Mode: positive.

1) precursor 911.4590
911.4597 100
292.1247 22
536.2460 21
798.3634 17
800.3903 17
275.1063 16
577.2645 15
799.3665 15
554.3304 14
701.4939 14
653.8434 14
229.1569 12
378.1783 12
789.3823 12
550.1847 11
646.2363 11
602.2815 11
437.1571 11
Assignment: Ion C46H64N8NaO10+, likely [M+Na]+ of C46H64N8O10; structure open. Class: Carboxylic acids and derivatives. This ion alone may not settle the call. Estimated probability 0.88. RT = 3.6 min

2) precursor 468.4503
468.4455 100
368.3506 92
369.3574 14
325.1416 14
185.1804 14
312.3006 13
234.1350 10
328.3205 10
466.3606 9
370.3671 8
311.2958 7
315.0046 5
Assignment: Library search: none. Candidate ion formulas, none certain: C28H58N3O2+, score 0.42. RT = 7.4 min

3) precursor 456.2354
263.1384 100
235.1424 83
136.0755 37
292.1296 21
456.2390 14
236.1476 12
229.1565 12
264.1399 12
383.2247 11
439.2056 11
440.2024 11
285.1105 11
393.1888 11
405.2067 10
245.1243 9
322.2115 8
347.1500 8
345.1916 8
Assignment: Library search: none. Candidate ion formulas, none certain: C26H34NO6+, score 0.44. Precursor loses NH3 to 439.2056. RT = 3.5 min

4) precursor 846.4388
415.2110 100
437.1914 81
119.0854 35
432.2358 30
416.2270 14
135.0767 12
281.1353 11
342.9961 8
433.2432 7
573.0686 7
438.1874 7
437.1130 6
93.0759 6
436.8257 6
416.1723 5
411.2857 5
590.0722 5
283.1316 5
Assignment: Ion formula probably C48H64NO12+. This ion alone may not settle the call. Estimated probability 0.74. RT = 5.3 min.
Peak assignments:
  437.1130 C31H17O3+
  433.2432 C21H37O9+
  432.2358 C24H34NO6+
  416.2270 C20H34NO8+
  411.2857 C27H39O3+
  283.1316 C18H19O3+
  281.1353 C15H21O5+
  119.0854 C9H11+

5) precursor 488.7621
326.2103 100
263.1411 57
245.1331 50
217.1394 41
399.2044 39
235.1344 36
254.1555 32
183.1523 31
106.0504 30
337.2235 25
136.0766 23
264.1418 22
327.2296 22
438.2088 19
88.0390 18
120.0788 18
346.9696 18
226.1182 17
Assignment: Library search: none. No formula scored well. Low-mass fragments fit 88.0390 C3H6NO2+. RT = 3.3 min

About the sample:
Source: Staphylococcus aureus
MS platform: maXis
Clinical group: atopic dermatitis
Material: bacterial isolate extract
Extract: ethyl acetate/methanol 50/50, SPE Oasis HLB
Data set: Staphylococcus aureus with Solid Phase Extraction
